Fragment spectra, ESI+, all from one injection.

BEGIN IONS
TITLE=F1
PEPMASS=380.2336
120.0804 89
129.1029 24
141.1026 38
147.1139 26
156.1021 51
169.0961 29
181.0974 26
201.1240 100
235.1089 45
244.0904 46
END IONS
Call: Low-mass fragments fit 156.1021 C8H14NO2+, 141.1026 C7H13N2O+, 120.0804 C8H10N+. Often a marker: 120.0804 (phenylalanine immonium); isomers are possible. No confident formula. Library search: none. Eluted at 3.0 min.

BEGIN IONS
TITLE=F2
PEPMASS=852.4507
199.1070 19 C9H15N2O3+
227.1034 62
283.1440 20 C17H19N2O2+
298.1396 15 C13H20N3O5+
311.1363 21 C15H21NO6+•
340.1881 60 C17H22N7O+
471.2808 100
472.2854 26
542.3203 20
852.4504 17 C43H62N7O11+ precursor
END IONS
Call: Ion formula probably C43H62N7O11+. Confidence 0.69. Eluted at 4.1 min.

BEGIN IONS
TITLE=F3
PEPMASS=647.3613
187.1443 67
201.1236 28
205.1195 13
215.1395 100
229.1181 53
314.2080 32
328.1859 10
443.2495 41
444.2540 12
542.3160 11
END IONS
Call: No confident formula. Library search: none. Eluted at 3.1 min.

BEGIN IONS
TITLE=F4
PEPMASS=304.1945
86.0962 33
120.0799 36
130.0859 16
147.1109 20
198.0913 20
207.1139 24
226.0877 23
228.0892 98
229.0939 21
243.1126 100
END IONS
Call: Low-mass fragments fit 130.0859 C6H12NO2+, 86.0962 C5H12N+. Often a marker: 86.0962 (leucine or isoleucine immonium); isomers are possible. No confident formula. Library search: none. Eluted at 3.2 min.

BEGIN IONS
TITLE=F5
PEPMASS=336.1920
84.0451 7 C4H6NO+
86.0966 16 C5H12N+
102.0544 4 C4H8NO2+
103.0544 4 C8H7+
110.0712 14 C5H8N3+
120.0807 100 C8H10N+
121.0841 7
175.1188 5
201.1240 5 C9H17N2O3+
233.1646 5 C14H21N2O+
END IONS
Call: [M+H]+ of C17H25N3O4; a weak lead is Phe-Ile-Gly, CCC(C)C(NC(=O)C(N)Cc1ccccc1)C(=O)NCC(=O)O or something close to it. Confidence 0.52. Eluted at 2.9 min.
Structure candidates for C17H25N3O4 [M+H]+, most likely first: 0.11 Phe-Leu-Gly, CC(C)CC(NC(=O)C(N)Cc1ccccc1)C(=O)NCC(=O)O; 0.10 Phe-Ile-Gly, CCC(C)C(NC(=O)C(N)Cc1ccccc1)C(=O)NCC(=O)O; 0.79 not listed

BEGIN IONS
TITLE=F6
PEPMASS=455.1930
136.0757 79 C8H10NO+
146.0593 14 C9H8NO+
159.0914 18 C10H11N2+
173.1277 11 C8H17N2O2+
178.0853 28
188.0710 84 C11H10NO2+
189.0748 16
205.0945 12
223.1089 100
224.1104 16
END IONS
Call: Composition C23H27N4O6+; not identified further. Confidence 0.99. Eluted at 3.3 min.

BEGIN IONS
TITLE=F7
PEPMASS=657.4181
86.0960 18 C5H12N+
157.1332 45 C8H17N2O+
185.1285 100 C9H17N2O2+
215.1394 22 C10H19N2O3+
229.1192 52
245.1865 20 C12H25N2O3+
284.1964 53 C14H26N3O3+
342.2030 20 C16H28N3O5+
413.2391 55 C19H33N4O6+
526.3243 21 C25H44N5O7+
END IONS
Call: Ion formula probably C31H57N6O9+. Confidence 0.77. Eluted at 4.1 min.
Structure candidates for C31H56N6O9 [M+H]+, most likely first: 0.08 CCC(C)C(NC(=O)C(C)NC(=O)C(CC(C)C)NC(=O)C(CC(C)C)NC(=O)C(CC(=O)O)NC(=O)C(N)CC(C)C)C(=O)O; 0.05 CCC(C)C(N)C(=O)NC(CC(=O)O)C(=O)NC(C(=O)NC(C)C(=O)NC(C(=O)NC(CC(C)C)C(=O)O)C(C)CC)C(C)CC (in silico); 0.04 CCC(C)C(NC(=O)C(NC(=O)C(CCC(=O)O)NC(=O)C(CC(C)C)NC(=O)C(CC(C)C)NC(=O)CN)C(C)CC)C(=O)O (in silico); 0.03 CCC(C)C(N)C(=O)NC(CCC(=O)O)C(=O)NCC(=O)NC(C(=O)NC(C(=O)NC(CC(C)C)C(=O)O)C(C)CC)C(C)CC (in silico); 0.80 not listed

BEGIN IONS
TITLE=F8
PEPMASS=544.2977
120.0805 23 C8H10N+
141.1018 35 C7H13N2O+
169.0975 70 C8H13N2O2+
189.1232 18 C8H17N2O3+
201.1232 52 C9H17N2O3+
217.0965 16 C12H13N2O2+
229.1196 19
229.1547 100 C11H21N2O3+
234.1230 44 C12H16N3O2+
286.1770 81 C13H24N3O4+
END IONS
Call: Likely formula C24H41N5O9 ([M+H]+, ion C24H42N5O9+). Confidence 0.81. Eluted at 3.4 min.

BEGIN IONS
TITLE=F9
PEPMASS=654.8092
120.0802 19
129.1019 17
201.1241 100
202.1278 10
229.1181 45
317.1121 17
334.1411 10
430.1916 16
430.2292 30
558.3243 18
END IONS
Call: Low-mass fragments fit 129.1019 C6H13N2O+, 120.0802 C8H10N+. Often a marker: 120.0802 (phenylalanine immonium); isomers are possible. No confident formula. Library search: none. Eluted at 3.2 min.

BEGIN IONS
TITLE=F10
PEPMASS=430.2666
84.0451 32 C4H6NO+
86.0966 62 C5H12N+
101.0702 33 C4H9N2O+
129.1024 24 C6H13N2O+
157.1333 73 C8H17N2O+
182.1300 18
183.1131 60 C9H15N2O2+
185.1283 27 C9H17N2O2+
228.1351 100 C10H18N3O3+
229.1204 73 C13H15N3O+•
END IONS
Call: Ion formula probably C19H36N5O6+. Confidence 0.52. Eluted at 3.0 min.

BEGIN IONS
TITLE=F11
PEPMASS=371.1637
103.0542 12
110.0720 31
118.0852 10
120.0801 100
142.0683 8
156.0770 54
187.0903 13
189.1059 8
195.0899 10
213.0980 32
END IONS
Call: Low-mass fragments fit 156.0770 C6H10N3O2+, 103.0542 C8H7+. No confident formula. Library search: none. Eluted at 3.4 min.

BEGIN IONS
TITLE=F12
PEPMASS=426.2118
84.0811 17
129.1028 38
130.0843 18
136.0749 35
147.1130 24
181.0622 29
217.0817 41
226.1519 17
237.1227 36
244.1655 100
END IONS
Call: Low-mass fragments fit 147.1130 C6H15N2O2+, 129.1028 C6H13N2O+, 84.0811 C5H10N+. Often a marker: 84.0811 (lysine or pipecolate immonium); isomers are possible. No confident formula. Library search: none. Eluted at 2.7 min.

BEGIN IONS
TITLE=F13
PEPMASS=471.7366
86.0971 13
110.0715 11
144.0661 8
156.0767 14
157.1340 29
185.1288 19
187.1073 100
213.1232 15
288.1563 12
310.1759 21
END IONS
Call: Low-mass fragments fit 157.1340 C8H17N2O+, 156.0767 C6H10N3O2+, 144.0661 C6H10NO3+, 110.0715 C5H8N3+. No confident formula. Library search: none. Eluted at 2.6 min.

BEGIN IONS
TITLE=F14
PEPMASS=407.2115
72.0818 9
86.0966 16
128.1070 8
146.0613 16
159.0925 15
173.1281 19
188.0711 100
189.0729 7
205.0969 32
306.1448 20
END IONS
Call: Low-mass fragments fit 128.1070 C7H14NO+, 86.0966 C5H12N+. Often a marker: 86.0966 (leucine or isoleucine immonium); isomers are possible. No confident formula. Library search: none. Eluted at 3.2 min.

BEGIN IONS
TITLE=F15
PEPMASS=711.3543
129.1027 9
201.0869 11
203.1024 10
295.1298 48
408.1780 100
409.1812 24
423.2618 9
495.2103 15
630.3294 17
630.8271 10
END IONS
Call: Low-mass fragments fit 129.1027 C6H13N2O+. No confident formula. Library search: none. Eluted at 2.8 min.

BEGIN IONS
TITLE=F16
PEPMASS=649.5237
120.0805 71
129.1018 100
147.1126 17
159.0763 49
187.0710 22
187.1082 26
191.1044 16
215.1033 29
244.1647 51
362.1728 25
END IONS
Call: Low-mass fragments fit 159.0763 C6H11N2O3+, 147.1126 C6H15N2O2+, 120.0805 C8H10N+. Often a marker: 120.0805 (phenylalanine immonium); isomers are possible. No confident formula. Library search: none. Eluted at 3.5 min.

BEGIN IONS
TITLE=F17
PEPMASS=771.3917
136.0758 74 C8H10NO+
203.1395 22 C9H19N2O3+
249.1604 64 C14H21N2O2+
265.1180 17 C13H17N2O4+
277.1554 100 C15H21N2O3+
293.1137 73
406.1970 38 C20H28N3O6+
440.2177 31 C24H30N3O5+
569.2596 56 C29H37N4O8+
570.2642 21
END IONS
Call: [M+H]+ of C38H54N6O11; a weak lead is CCC(C)C(NC(=O)C(CCC(=O)O)NC(=O)C(Cc1ccc(O)cc1)NC(=O)C(CC(C)C)NC(=O)C(N)Cc1ccc(O)cc1)C(=O)NC(C)C(=O)O or something close to it. Confidence 0.52. Eluted at 3.6 min.
Structure candidates for C38H54N6O11 [M+H]+, most likely first: 0.40 CCC(C)C(NC(=O)C(CCC(=O)O)NC(=O)C(Cc1ccc(O)cc1)NC(=O)C(CC(C)C)NC(=O)C(N)Cc1ccc(O)cc1)C(=O)NC(C)C(=O)O; 0.04 CCC(C)C(NC(=O)C(N)Cc1ccc(O)cc1)C(=O)NC(Cc1ccc(O)cc1)C(=O)NC(CCC(=O)O)C(=O)NC(C(=O)NC(C)C(=O)O)C(C)CC (in silico); 0.56 not listed

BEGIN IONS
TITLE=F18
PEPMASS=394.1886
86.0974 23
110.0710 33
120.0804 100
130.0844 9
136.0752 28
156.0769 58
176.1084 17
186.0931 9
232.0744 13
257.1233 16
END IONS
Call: Low-mass fragments fit 156.0769 C6H10N3O2+, 120.0804 C8H10N+, 110.0710 C5H8N3+. Often a marker: 120.0804 (phenylalanine immonium), 110.0710 (histidine immonium); isomers are possible. No confident formula. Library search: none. Eluted at 3.3 min.

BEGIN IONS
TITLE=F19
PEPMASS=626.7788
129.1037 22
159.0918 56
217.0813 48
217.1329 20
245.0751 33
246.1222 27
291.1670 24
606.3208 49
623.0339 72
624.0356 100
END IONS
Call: Low-mass fragments fit 159.0918 C10H11N2+. Often a marker: 159.0918 (tryptophan immonium); isomers are possible. No confident formula. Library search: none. Eluted at 3.5 min.

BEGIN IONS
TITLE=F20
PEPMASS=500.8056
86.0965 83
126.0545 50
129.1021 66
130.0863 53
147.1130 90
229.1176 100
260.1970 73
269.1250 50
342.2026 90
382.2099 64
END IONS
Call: Low-mass fragments fit 147.1130 C6H15N2O2+, 130.0863 C6H12NO2+, 129.1021 C6H13N2O+, 126.0545 C6H8NO2+, 86.0965 C5H12N+. Often a marker: 86.0965 (leucine or isoleucine immonium); isomers are possible. No confident formula. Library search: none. Eluted at 3.8 min.

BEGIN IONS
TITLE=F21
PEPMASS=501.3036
86.0967 43 C5H12N+
154.0979 44 C7H12N3O+
155.0826 58
157.1345 30 C8H17N2O+
172.1100 52
182.0918 63 C8H12N3O2+
200.1031 84 C8H14N3O3+
253.1291 55
254.1127 38 C11H16N3O4+
271.1389 100
END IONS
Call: Likely formula C22H40N6O7 ([M+H]+, ion C22H41N6O7+). Confidence 0.94. Eluted at 3.0 min.

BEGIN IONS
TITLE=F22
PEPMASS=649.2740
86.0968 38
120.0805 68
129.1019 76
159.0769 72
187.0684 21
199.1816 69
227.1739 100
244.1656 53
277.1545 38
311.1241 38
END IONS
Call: Low-mass fragments fit 159.0769 C6H11N2O3+, 129.1019 C6H13N2O+, 120.0805 C8H10N+, 86.0968 C5H12N+. Often a marker: 120.0805 (phenylalanine immonium), 86.0968 (leucine or isoleucine immonium); isomers are possible. No confident formula. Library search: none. Eluted at 3.5 min.

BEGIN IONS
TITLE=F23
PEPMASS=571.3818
72.0803 17 C4H10N+
86.0961 20 C5H12N+
120.0793 20
171.1127 57 C8H15N2O2+
185.1652 28 C10H21N2O+
213.1609 29
270.1830 100
271.1868 20
383.2656 27 C19H35N4O4+
552.2359 52
END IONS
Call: Ion formula probably C27H51N6O7+. Confidence 0.55. Eluted at 3.8 min.

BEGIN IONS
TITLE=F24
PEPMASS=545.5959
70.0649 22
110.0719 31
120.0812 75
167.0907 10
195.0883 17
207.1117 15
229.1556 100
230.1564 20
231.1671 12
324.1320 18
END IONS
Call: Low-mass fragments fit 120.0812 C8H10N+, 70.0649 C4H8N+. Often a marker: 120.0812 (phenylalanine immonium), 70.0649 (proline immonium); isomers are possible. No confident formula. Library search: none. Eluted at 4.0 min.

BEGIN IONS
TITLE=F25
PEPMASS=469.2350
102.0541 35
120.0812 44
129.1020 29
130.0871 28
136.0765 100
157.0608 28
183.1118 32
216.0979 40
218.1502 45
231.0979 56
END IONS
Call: Low-mass fragments fit 157.0608 C6H9N2O3+, 129.1020 C6H13N2O+, 120.0812 C8H10N+. Often a marker: 120.0812 (phenylalanine immonium); isomers are possible. No confident formula. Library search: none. Eluted at 2.9 min.

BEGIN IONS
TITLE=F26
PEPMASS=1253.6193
163.0609 14 C6H11O5+
279.1074 8 C11H19O8+
309.1187 10 C12H21O9+
421.3461 42 C30H45O+
422.3502 14
439.3574 100 C30H47O2+
440.3629 31
457.3674 42 C30H49O3+
458.3697 12
615.3870 13
END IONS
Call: [M+H]+ of C59H96O28; a weak lead is CC1OC(OC2C(OC3C(OC4CCC5(C)C(CCC6(C)C5CC=C5C7CC(C)(C)C(O)C(OC8OCC(O)C(OC9OC(CO)C(O)C(O)C9O)C8O)C7(C)CCC56C)C4(C)CO)OC(C(=O)O)C(O)C3O)OC(CO)C(O)C2O)C(O)C(O)C1O or something close to it. Confidence 0.52. Eluted at 3.9 min.

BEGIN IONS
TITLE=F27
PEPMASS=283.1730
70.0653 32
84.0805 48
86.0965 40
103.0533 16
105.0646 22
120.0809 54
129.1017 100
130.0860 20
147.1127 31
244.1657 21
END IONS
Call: Low-mass fragments fit 147.1127 C6H15N2O2+, 130.0860 C6H12NO2+, 86.0965 C5H12N+, 84.0805 C5H10N+, 70.0653 C4H8N+. Often a marker: 86.0965 (leucine or isoleucine immonium), 84.0805 (lysine or pipecolate immonium), 70.0653 (proline immonium); isomers are possible. No confident formula. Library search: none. Eluted at 2.7 min.

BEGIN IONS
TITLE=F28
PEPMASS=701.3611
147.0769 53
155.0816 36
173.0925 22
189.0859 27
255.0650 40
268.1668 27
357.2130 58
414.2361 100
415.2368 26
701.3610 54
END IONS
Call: Low-mass fragments fit 173.0925 C7H13N2O3+, 155.0816 C7H11N2O2+, 147.0769 C5H11N2O3+. No confident formula. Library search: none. Eluted at 3.5 min.

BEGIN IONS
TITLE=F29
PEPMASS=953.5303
215.1387 100 C10H19N2O3+
425.2755 76
426.2815 29
430.1929 44
501.2645 24
512.2409 26
529.2596 63
530.2646 25
739.3922 36
953.5251 43 C43H73N10O14+ precursor
END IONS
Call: [M+H]+ of C43H72N10O14; a weak lead is CC(C)CC(NC(=O)C(N)CC(N)=O)C(=O)NC(CCC(=O)O)C(=O)NC(C(=O)NC(CO)C(=O)N1CCCC1C(=O)N1CCCC1C(=O)NC(C(=O)NC(C(=O)O)C(C)C)C(C)C)C(C)C or something close to it. Confidence 0.51. Eluted at 3.8 min.

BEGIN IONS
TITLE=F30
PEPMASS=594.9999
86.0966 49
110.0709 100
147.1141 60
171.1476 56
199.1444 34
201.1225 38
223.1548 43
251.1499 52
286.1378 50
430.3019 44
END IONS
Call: Low-mass fragments fit 110.0709 C5H8N3+, 86.0966 C5H12N+. Often a marker: 110.0709 (histidine immonium), 86.0966 (leucine or isoleucine immonium); isomers are possible. No confident formula. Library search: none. Eluted at 3.7 min.

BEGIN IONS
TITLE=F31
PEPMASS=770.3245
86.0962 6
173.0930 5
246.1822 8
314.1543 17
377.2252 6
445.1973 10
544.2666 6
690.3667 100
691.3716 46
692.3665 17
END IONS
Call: Losses from the precursor: SO3 to 690.3667. Low-mass fragments fit 86.0962 C5H12N+. No confident formula. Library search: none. Eluted at 3.2 min.

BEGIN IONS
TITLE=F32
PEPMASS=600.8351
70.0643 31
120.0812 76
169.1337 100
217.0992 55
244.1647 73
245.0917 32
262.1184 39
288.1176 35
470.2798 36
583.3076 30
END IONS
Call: Low-mass fragments fit 169.1337 C9H17N2O+, 120.0812 C8H10N+. Often a marker: 120.0812 (phenylalanine immonium); isomers are possible. No confident formula. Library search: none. Eluted at 3.5 min.

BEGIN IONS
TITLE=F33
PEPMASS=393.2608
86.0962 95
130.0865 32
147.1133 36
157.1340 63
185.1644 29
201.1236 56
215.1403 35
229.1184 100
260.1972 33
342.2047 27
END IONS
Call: Low-mass fragments fit 157.1340 C8H17N2O+, 147.1133 C6H15N2O2+, 130.0865 C6H12NO2+, 86.0962 C5H12N+. Often a marker: 86.0962 (leucine or isoleucine immonium); isomers are possible. No confident formula. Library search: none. Eluted at 3.6 min.

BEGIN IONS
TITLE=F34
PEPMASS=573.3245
185.1638 100
199.0718 21
213.1597 68 C11H21N2O2+
216.0974 69 C8H14N3O4+
226.0831 27 C9H12N3O4+
229.1188 28
244.0918 92 C7H12N6O4+•
327.2062 29
343.1614 26 C14H23N4O6+
361.1706 36 C14H25N4O7+
END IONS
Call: Ion formula probably C25H45N6O9+. Confidence 0.56. Eluted at 2.9 min.

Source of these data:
Source: Acinonyx jubatus
Mass spectrometer: maXis
Study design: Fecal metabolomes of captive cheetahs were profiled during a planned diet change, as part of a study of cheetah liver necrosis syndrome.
Method: C18 UHPLC, maXis Q-TOF, positive mode
Material: feces
Extract: 50% methanol
Treatment: beef-only diet
Study: SEED - Cheetah diet / livers necrosis study - Ion Identity Networking
